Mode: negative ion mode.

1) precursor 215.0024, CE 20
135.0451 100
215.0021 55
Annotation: Best ion formula, uncertain: C8H7O5S-.
Peak formulas, by exact mass: 215.0021: precursor; 135.0451: C8H7O2-

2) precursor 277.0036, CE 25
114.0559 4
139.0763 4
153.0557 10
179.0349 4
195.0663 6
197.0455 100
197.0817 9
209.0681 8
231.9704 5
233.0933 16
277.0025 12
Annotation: Best ion formula, uncertain: C9H9O8S-. Another ion of the same compound would help confirm this.
Peak formulas, by exact mass: 277.0025: precursor; 197.0455: C9H9O5-; 153.0557: C8H9O3-

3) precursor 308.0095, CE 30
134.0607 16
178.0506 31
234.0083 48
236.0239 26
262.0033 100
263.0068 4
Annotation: Precursor loses CH2O2 to 262.0033, C2H2O3 to 234.0083. Candidate ion formulas, none certain: C11H12Cl2NO5- (score 0.20, explains 78%).

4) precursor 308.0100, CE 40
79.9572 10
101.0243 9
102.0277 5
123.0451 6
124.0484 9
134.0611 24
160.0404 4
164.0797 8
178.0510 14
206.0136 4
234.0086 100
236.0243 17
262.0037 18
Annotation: Precursor loses CH2O2 to 262.0037, C2H2O3 to 234.0086. Fragments with one fitting formula: 101.0243 C4H5O3-. Candidate ion formulas, none certain: C11H12Cl2NO5- (score 0.16, explains 72%).

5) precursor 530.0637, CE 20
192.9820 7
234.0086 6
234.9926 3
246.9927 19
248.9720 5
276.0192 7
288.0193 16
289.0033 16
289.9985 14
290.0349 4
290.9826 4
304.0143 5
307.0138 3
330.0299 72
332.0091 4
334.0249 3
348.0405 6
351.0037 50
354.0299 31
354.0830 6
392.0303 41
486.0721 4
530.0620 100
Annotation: Precursor loses C6H8O6 to 354.0299. Candidate ion formulas, none certain: C16H20NO19- (score 0.21, explains 96%).

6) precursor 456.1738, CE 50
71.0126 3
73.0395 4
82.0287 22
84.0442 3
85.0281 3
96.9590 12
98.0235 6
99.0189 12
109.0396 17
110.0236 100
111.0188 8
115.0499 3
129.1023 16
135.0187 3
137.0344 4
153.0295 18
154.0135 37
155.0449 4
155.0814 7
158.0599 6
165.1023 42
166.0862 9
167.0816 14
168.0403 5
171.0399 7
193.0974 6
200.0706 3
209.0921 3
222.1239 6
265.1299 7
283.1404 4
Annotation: Likely metal adduct ion.

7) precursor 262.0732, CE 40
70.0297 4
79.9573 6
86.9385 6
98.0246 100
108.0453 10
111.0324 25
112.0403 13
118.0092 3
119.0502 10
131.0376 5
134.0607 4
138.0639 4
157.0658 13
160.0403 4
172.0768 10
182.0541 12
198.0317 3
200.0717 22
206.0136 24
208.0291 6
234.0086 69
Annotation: Likely formula C13H13NO5 ([M-H]-, ion C13H12NO5-).
Peak formulas, by exact mass: 200.0717: C12H10NO2-; 172.0768: C11H10NO-; 157.0658: C11H9O-; 119.0502: C8H7O-; 112.0403: C5H6NO2-; 111.0324: C5H5NO2-•; 108.0453: C6H6NO-; 98.0246: C4H4NO2-; 70.0297: C3H4NO-
Ranked candidates for C13H13NO5 [M-H]-: (2,5-dioxopyrrolidin-1-yl) 3-(4-hydroxyphenyl)propanoate, O=C(CCc1ccc(O)cc1)ON1C(=O)CCC1=O: 0.18; O=C(O)CCC(C(=O)O)N1Cc2ccccc2C1=O: 0.04; O=C1CC(=O)N(C(Cc2ccc(O)cc2)C(=O)O)C1: 0.03; something else: 0.75

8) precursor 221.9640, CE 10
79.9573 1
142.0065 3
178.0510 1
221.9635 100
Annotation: Likely formula C6H6ClNO4S ([M-H]-, ion C6H5ClNO4S-).
Peak formulas, by exact mass: 221.9635: precursor; 142.0065: C6H5ClNO-
Ranked candidates for C6H6ClNO4S [M-H]-: 3-amino-5-chloro-2-hydroxybenzenesulfonic acid, Nc1cc(Cl)cc(S(=O)(=O)O)c1O: 0.18; 2-amino-5-chloro-3-hydroxybenzenesulfonic acid, Nc1c(O)cc(Cl)cc1S(=O)(=O)O: 0.08; 3-(chloroamino)-2-hydroxybenzenesulfonic acid, O=S(=O)(O)c1cccc(NCl)c1O: 0.05; something else: 0.69

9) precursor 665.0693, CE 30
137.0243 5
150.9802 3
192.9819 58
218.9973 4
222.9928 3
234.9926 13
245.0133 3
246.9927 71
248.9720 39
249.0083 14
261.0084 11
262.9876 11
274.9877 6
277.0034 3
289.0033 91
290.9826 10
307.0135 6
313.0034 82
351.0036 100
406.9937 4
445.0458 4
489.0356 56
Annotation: Precursor loses C6H8O6 to 489.0356. Candidate ion formulas, none certain: C24H27O18P2- (score 0.40, explains 100%).

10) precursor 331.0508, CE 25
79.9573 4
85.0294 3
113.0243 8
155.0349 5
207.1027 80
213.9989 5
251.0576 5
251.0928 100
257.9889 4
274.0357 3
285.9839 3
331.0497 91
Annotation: Best ion formula, uncertain: C13H15O8S-.
Peak formulas, by exact mass: 331.0497: precursor; 251.0928: C13H15O5-; 207.1027: C12H15O3-; 155.0349: C7H7O4-; 113.0243: C5H5O3-

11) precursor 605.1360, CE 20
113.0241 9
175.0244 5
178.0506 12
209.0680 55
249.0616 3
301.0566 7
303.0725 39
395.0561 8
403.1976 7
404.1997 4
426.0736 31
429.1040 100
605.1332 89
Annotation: Precursor loses C6H8O6 to 429.1040. Fragments with one fitting formula: 113.0241 C5H5O3-.

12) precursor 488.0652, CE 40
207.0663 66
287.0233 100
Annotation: Candidate ion formulas, none certain: C22H18NO10S- (score 0.23, explains 100%).

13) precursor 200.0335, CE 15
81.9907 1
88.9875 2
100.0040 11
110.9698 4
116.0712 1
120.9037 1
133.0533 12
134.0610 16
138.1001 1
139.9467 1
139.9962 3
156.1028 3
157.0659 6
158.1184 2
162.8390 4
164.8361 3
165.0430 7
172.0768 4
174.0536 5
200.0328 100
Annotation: Fragments with one fitting formula: 116.0712 C5H10NO2-, 100.0040 C3H2NO3-.

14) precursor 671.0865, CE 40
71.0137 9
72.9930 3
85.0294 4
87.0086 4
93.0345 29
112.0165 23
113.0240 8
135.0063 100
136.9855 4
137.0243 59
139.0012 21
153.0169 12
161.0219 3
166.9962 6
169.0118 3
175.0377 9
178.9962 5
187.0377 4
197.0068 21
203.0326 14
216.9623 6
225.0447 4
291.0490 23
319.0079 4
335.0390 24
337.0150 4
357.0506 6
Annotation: Best ion formula, uncertain: C32H29Cl2N2O6S2-.
Peak formulas, by exact mass: 175.0377: C6H11N2S2-; 153.0169: C3H9N2OS2-; 139.0012: C2H7N2OS2-; 137.0243: C7H5O3-; 136.9855: C2H5N2OS2-; 135.0063: C3H7N2S2-; 113.0240: C5H5O3-; 112.0165: C2H7ClNO2-; 93.0345: C6H5O-; 85.0294: C4H5O2-; 71.0137: C3H3O2-

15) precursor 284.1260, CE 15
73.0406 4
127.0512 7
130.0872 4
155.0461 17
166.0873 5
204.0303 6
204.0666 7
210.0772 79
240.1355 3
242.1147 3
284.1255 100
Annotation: Best ion formula, uncertain: C12H18N3O5-.
Peak formulas, by exact mass: 284.1255: precursor; 242.1147: C10H16N3O4-; 240.1355: C11H18N3O3-; 210.0772: C10H12NO4-; 204.0666: C11H10NO3-; 166.0873: C9H12NO2-; 155.0461: C6H7N2O3-; 130.0872: C6H12NO2-; 127.0512: C5H7N2O2-; 73.0406: C2H5N2O-

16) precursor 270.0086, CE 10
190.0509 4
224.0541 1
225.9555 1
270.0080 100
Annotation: Likely formula C10H9NO6S ([M-H]-, ion C10H8NO6S-).
Peak formulas, by exact mass: 270.0080: precursor; 190.0509: C10H8NO3-
Ranked candidates for C10H9NO6S [M-H]-: O=C(O)Cc1c[nH]c2ccc(OS(=O)(=O)O)cc12: 0.26; something else: 0.74

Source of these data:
Source given for the study: Homo sapiens
Dataset: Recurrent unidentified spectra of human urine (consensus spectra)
